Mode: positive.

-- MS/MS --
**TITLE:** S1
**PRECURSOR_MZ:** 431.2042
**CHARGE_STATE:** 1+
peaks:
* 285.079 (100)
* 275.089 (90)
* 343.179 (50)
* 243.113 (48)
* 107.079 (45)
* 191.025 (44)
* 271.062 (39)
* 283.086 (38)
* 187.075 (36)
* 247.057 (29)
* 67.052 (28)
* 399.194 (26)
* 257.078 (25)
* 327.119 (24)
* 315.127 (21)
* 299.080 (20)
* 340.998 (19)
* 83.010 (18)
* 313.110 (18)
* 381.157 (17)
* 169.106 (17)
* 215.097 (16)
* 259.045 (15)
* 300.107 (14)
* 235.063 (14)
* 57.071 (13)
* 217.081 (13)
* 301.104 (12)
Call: Small ions: 107.079 C3H11N2O2+, 57.071 C4H9+. No confident formula. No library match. RT = 1548 s

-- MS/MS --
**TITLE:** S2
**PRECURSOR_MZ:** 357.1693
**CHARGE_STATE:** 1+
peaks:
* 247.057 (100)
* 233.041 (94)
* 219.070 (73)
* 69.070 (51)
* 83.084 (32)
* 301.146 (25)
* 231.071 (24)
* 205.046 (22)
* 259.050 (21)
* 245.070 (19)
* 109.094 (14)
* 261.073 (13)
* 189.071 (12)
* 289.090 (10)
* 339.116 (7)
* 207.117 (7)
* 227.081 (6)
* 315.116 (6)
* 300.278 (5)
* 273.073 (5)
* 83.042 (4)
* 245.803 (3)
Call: Ion formula probably C21H25O5+. Much of the strong signal is not assigned to this ion. RT = 1558 s

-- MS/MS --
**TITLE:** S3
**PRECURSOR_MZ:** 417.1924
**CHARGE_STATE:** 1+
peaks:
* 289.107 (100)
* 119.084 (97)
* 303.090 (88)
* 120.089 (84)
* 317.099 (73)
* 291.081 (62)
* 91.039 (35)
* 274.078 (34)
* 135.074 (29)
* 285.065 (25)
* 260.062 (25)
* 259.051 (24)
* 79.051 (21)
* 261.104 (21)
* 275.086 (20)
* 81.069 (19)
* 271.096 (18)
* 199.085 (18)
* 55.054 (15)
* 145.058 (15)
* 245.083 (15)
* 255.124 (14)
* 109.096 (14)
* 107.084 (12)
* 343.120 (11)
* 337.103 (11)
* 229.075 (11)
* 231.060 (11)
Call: Small ions: 55.054 C4H7+. Candidate ion formulas, none certain: C24H25N4O3+ (97% of fragment height). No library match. RT = 1545 s

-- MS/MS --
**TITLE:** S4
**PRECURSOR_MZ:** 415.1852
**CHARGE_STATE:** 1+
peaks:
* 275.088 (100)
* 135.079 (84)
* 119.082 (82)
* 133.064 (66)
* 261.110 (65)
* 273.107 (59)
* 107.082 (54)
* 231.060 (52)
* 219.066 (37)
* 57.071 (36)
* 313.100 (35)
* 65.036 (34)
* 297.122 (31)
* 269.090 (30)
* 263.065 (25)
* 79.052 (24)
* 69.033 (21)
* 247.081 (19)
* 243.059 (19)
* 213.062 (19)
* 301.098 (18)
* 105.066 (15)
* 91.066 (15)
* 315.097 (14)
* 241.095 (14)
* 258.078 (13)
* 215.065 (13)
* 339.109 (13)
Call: Small ions: 57.071 C4H9+. Candidate ion formulas, none certain: C22H27N2O6+ (95% of fragment height). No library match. RT = 1564 s

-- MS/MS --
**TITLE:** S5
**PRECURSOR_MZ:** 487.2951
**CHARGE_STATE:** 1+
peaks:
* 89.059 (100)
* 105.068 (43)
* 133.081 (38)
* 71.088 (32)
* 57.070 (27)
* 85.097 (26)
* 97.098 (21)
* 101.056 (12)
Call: Ion formula probably C22H47O9S+. Another ion of the same compound would help confirm this. Estimated probability 0.70. RT = 1559 s.
Annotated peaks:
- 57.070 = C4H9+
- 89.059 = C4H9O2+
- 105.068 = C8H9+

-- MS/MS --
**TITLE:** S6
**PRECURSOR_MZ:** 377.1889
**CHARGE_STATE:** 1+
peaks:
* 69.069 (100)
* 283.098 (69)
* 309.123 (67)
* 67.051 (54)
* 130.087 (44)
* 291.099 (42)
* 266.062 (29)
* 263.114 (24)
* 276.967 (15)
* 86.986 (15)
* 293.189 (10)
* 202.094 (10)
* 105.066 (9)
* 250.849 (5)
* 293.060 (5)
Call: Losses from the precursor: C5H8 to 309.123. Small ions: 69.069 C5H9+. No confident formula. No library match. RT = 1550 s

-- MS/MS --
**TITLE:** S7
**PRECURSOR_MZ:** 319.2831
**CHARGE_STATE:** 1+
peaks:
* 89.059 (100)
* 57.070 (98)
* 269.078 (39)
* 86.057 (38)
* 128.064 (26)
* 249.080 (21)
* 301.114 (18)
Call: [M+H]+ of C18H38O4; a weak lead is Triethylene Glycol Monododecyl Ether, CCCCCCCCCCCCOCCOCCOCCO or something close to it. Estimated probability 0.57. RT = 1551 s.
Annotated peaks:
- 57.070 = C4H9+
Chance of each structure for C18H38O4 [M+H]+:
- Triethylene Glycol Monododecyl Ether, CCCCCCCCCCCCOCCOCCOCCO (0.49)
- other (0.51)

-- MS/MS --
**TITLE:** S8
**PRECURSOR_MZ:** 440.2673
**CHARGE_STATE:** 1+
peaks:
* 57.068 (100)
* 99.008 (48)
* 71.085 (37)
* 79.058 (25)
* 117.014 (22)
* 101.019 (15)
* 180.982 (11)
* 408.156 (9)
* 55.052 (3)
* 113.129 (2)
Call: [M+NH4]+ of C20H38O7S; a weak lead is Docusate, CCCCC(CC)COC(=O)CC(C(=O)OCC(CC)CCCC)S(=O)(=O)O or something close to it. Likely class: Fatty Acyls. Estimated probability 0.64. RT = 1563 s.
Annotated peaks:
- 57.068 = C4H9+
- 71.085 = C5H11+
- 99.008 = C4H3O3+
Chance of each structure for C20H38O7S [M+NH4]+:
- Docusate, CCCCC(CC)COC(=O)CC(C(=O)OCC(CC)CCCC)S(=O)(=O)O (0.37)
- 1,4-dioctoxy-1,4-dioxobutane-2-sulfonic acid, CCCCCCCCOC(=O)CC(C(=O)OCCCCCCCC)S(=O)(=O)O (0.08)
- CC(COC(=O)CC(C(=O)OCC(C)CC(C)(C)C)S(=O)(=O)O)CC(C)(C)C (0.05)
- other (0.50)

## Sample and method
Organism or sample type: Streptomyces sp.
Mass spectrometer: 6530A Q-TOF LC/MS
Latitude and longitude as deposited: 18.06 N, 89.48 W
Strain: KL118A
Title: Mexican Actinobacterial Isolates
MassIVE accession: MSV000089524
